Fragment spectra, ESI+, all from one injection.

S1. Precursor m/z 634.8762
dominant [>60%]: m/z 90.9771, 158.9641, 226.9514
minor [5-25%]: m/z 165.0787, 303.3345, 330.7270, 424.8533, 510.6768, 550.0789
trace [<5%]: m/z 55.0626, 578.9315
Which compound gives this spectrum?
Likely inorganic or metal-containing ion. RT = 374 s

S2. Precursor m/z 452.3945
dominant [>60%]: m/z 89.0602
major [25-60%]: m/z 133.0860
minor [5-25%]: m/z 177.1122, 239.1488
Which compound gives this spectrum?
Likely CCCCCCCCCCCCCCOCCOCCOCCOCCOCCO or a close isomer (C24H50O6, [M+NH4]+). RT = 372 s.
Fragment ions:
- 239.1488 = C10H23O6+
Chance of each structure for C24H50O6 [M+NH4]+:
- CCCCCCCCCCCCCCOCCOCCOCCOCCOCCO (0.74)
- something else (0.26)

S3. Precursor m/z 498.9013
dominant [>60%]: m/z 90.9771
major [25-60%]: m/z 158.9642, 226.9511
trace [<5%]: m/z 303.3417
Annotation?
Reads as salt cluster ion (C7H3O10F6Na6+). RT = 391 s

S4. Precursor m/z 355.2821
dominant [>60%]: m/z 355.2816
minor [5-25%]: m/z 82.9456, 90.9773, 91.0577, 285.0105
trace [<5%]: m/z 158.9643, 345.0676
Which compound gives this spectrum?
Composition C19H40NaO4+; not identified further. Another ion of the same compound would help confirm this. RT = 374 s

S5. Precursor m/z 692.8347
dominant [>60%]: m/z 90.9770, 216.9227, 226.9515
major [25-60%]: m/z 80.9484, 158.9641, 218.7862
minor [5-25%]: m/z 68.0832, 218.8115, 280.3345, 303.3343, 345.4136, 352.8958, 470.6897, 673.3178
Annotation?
Likely inorganic or metal-containing ion. RT = 406 s

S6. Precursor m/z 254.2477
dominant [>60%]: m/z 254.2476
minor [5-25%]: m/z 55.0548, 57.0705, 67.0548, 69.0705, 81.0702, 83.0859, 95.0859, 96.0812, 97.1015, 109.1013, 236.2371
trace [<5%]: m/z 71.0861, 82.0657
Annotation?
C16H32NO+; most likely C16H31NO as [M+H]+. No structure assigned. RT = 377 s.
Fragment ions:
- 55.0548 = C4H7+
- 57.0705 = C4H9+
- 67.0548 = C5H7+
- 69.0705 = C5H9+
- 71.0861 = C5H11+
- 81.0702 = C6H9+
- 82.0657 = C5H8N+
- 83.0859 = C6H11+
- 95.0859 = C7H11+
- 96.0812 = C6H10N+
- 97.1015 = C7H13+
- 109.1013 = C8H13+
- 236.2371 = C16H30N+ (H2O lost)
- 254.2476 = C16H32NO+ precursor

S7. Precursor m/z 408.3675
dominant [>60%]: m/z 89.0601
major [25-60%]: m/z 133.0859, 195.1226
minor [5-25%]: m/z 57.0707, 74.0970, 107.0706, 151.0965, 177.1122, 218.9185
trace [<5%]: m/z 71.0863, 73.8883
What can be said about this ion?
[M+NH4]+ of C22H46O5; a weak lead is 2-[2-[2-(2-tetradecoxyethoxy)ethoxy]ethoxy]ethanol, CCCCCCCCCCCCCCOCCOCCOCCOCCO or something close to it. Class: Organooxygen compounds. RT = 372 s.
Fragment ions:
- 57.0707 = C4H9+
- 71.0863 = C5H11+
- 107.0706 = C4H11O3+
- 151.0965 = C6H15O4+
- 195.1226 = C8H19O5+
Chance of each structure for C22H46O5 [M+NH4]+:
- 2-[2-[2-(2-tetradecoxyethoxy)ethoxy]ethoxy]ethanol, CCCCCCCCCCCCCCOCCOCCOCCOCCO (0.64)
- something else (0.36)

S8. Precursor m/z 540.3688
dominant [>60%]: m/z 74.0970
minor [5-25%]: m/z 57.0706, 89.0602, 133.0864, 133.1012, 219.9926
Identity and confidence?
Best ion formula, uncertain: C33H50NO5+. This spectrum alone may not be enough to confirm it. RT = 375 s.
Fragment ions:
- 57.0706 = C4H9+
- 74.0970 = C4H12N+
- 133.1012 = C10H13+
Chance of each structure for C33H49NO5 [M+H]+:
- Phe-DCA, CC(CCC(=O)NC(Cc1ccccc1)C(=O)O)C1CCC2C3CCC4CC(O)CCC4(C)C3CC(O)C12C (0.14)
- something else (0.86)

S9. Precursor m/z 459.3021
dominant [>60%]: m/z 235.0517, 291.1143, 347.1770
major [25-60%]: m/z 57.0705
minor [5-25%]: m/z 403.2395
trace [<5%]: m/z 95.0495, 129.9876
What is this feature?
C28H44O3P+; most likely C28H43O3P as [M+H]+. No structure assigned. RT = 405 s.
Fragment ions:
- 57.0705 = C4H9+
- 235.0517 = C12H12O3P+
- 291.1143 = C16H20O3P+
- 347.1770 = C20H28O3P+
- 403.2395 = C24H36O3P+ (C4H8 lost)
Chance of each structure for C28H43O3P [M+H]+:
- bis(2,4-ditert-butylphenyl) hydrogen phosphite, CC(C)(C)c1ccc(OP(O)Oc2ccc(C(C)(C)C)cc2C(C)(C)C)c(C(C)(C)C)c1 (0.49)
- bis(3,5-ditert-butylphenyl) hydrogen phosphite, CC(C)(C)c1cc(OP(O)Oc2cc(C(C)(C)C)cc(C(C)(C)C)c2)cc(C(C)(C)C)c1 (0.03)
- bis(3,4-ditert-butylphenyl) hydrogen phosphite, CC(C)(C)c1ccc(OP(O)Oc2ccc(C(C)(C)C)c(C(C)(C)C)c2)cc1C(C)(C)C (0.03)
- something else (0.45)

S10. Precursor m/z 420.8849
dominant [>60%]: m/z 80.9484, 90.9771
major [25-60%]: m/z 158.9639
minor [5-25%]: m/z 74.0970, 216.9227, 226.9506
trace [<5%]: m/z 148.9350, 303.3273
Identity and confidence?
Likely inorganic or metal-containing ion. RT = 392 s

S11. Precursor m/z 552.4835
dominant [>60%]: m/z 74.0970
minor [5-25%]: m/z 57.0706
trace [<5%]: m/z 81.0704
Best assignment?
Best ion formula, uncertain: C30H66NO7+. This spectrum alone may not be enough to confirm it. RT = 372 s.
Fragment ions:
- 57.0706 = C4H9+

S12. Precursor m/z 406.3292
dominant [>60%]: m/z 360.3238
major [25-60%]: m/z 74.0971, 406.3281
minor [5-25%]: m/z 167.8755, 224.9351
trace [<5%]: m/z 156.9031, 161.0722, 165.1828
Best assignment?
C23H45NNaO3+; most likely C23H45NO3 as [M+Na]+. No structure assigned. RT = 384 s.
Fragment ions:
- 74.0971 = C4H12N+
- 360.3238 = C22H43NNaO+ (CH2O2 lost)
- 406.3281 = C23H45NNaO3+ precursor
Chance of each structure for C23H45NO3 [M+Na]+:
- Serinolamide A, CCCCCCCCCCCCCC=CCCC(=O)N(C)C(CO)COC (0.30)
- 11-(dodecanoylamino)undecanoic acid, CCCCCCCCCCCC(=O)NCCCCCCCCCCC(=O)O (0.04)
- something else (0.66)

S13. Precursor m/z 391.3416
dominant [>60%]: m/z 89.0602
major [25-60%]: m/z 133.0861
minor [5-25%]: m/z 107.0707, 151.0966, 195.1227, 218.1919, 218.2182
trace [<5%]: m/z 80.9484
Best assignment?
Likely 2-[2-[2-(2-tetradecoxyethoxy)ethoxy]ethoxy]ethanol, CCCCCCCCCCCCCCOCCOCCOCCOCCO or a close isomer (C22H46O5, [M+H]+). RT = 374 s.
Fragment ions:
- 107.0707 = C4H11O3+
- 151.0966 = C6H15O4+
- 195.1227 = C8H19O5+
Chance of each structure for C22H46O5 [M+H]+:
- 2-[2-[2-(2-tetradecoxyethoxy)ethoxy]ethoxy]ethanol, CCCCCCCCCCCCCCOCCOCCOCCOCCO (0.71)
- something else (0.29)

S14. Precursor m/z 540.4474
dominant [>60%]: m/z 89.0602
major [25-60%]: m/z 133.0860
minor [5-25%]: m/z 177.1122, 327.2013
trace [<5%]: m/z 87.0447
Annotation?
[M+NH4]+ of C28H58O8; a weak lead is CCCCCCCCCCCCCCOCCOCCOCCOCCOCCOCCOCCO or something close to it. RT = 372 s.
Fragment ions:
- 327.2013 = C14H31O8+
Chance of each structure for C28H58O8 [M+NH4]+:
- CCCCCCCCCCCCCCOCCOCCOCCOCCOCCOCCOCCO (0.60)
- something else (0.40)

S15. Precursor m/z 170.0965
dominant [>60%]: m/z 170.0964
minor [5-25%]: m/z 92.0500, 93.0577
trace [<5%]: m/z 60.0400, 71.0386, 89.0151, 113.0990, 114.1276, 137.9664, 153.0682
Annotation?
Composition C12H12N+; not identified further. A better scan would help confirm this. RT = 372 s.
Fragment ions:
- 92.0500 = C6H6N+ (C6H6 lost)
- 93.0577 = C6H7N+•
- 170.0964 = C12H12N+ precursor

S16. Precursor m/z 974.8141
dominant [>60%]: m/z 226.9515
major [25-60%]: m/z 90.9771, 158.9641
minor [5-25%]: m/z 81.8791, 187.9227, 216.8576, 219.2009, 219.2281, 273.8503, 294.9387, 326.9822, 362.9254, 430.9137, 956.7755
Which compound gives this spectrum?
Reads as salt cluster ion (C14H10O24F6Na13+). RT = 416 s

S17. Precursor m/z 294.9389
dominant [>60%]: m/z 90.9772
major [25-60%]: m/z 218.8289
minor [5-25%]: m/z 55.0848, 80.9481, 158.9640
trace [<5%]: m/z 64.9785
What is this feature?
Likely inorganic or metal-containing ion. RT = 373 s

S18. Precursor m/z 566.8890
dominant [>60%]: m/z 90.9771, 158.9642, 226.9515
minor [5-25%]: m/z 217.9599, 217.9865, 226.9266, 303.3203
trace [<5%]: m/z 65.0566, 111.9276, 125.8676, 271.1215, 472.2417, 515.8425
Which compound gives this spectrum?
Likely inorganic or metal-containing ion. RT = 378 s

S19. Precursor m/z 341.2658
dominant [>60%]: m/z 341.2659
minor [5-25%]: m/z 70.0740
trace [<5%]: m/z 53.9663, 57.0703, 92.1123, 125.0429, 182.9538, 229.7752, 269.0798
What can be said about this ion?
Composition C18H38NaO4+; not identified further. Another ion of the same compound would help confirm this. RT = 414 s

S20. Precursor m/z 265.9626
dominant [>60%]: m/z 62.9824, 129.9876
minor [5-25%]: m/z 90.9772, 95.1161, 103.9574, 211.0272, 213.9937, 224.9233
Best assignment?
Likely inorganic or metal-containing ion. RT = 397 s

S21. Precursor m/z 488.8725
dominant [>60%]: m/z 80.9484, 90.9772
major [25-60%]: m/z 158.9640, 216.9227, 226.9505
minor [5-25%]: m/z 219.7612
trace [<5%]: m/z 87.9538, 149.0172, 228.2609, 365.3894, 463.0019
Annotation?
Likely inorganic or metal-containing ion. RT = 414 s

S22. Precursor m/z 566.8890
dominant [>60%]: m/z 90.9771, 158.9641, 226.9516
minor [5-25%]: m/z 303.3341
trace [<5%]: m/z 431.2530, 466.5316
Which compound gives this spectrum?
Likely inorganic or metal-containing ion. RT = 400 s

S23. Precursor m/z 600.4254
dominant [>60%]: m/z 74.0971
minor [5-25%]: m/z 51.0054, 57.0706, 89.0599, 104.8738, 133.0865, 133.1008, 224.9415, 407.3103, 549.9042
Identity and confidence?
Fragments with one fitting formula: 133.1008 C10H13+, 133.0865 C6H13O3+, 89.0599 C4H9O2+. Often a marker: 89.0599 (polyethylene glycol unit); isomers are possible. No formula scored well. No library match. RT = 387 s

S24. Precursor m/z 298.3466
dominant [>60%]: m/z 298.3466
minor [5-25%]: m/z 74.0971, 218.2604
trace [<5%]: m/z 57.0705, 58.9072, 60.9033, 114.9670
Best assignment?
Composition C20H44N+; not identified further. RT = 412 s

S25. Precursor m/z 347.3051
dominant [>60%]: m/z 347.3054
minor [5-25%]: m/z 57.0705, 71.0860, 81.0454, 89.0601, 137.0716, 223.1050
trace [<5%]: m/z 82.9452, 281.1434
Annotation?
Best ion formula, uncertain: C22H39N2O+. A better scan would help confirm this. RT = 377 s.
Fragment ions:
- 57.0705 = C4H9+
- 71.0860 = C5H11+
- 81.0454 = C4H5N2+
- 137.0716 = C7H9N2O+
- 347.3054 = C22H39N2O+ precursor

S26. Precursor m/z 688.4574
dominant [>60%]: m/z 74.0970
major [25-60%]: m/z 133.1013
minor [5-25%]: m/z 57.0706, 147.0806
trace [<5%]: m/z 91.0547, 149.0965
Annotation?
Ranked ion formulas (unconfirmed): C43H62NO6+ (score 0.58, explains 84%). Under C43H62NO6+: fragments: 147.0806 C10H11O+, 133.1013 C10H13+, 74.0970 C4H12N+, 57.0706 C4H9+. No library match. RT = 407 s

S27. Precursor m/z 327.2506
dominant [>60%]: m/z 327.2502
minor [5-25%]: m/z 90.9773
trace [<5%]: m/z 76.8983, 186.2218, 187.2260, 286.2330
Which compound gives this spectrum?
Composition C17H36NaO4+; not identified further. Another ion of the same compound would help confirm this. RT = 385 s

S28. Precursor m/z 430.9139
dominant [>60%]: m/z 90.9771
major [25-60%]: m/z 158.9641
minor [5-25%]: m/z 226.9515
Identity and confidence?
Reads as salt cluster ion (C6H6O12Na7+). RT = 391 s

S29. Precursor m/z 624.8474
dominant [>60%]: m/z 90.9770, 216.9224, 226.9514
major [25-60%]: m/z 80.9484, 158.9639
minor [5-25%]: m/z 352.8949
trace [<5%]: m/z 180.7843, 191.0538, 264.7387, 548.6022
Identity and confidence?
Likely inorganic or metal-containing ion. RT = 409 s

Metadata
Species: Escherichia coli
Mass spectrometer: Q Exactive HF
Preparation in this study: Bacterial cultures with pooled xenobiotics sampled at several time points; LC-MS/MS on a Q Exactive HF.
Treatment: control (no xenobiotics)
Time: time point 7
Method: Q Exactive HF
Study: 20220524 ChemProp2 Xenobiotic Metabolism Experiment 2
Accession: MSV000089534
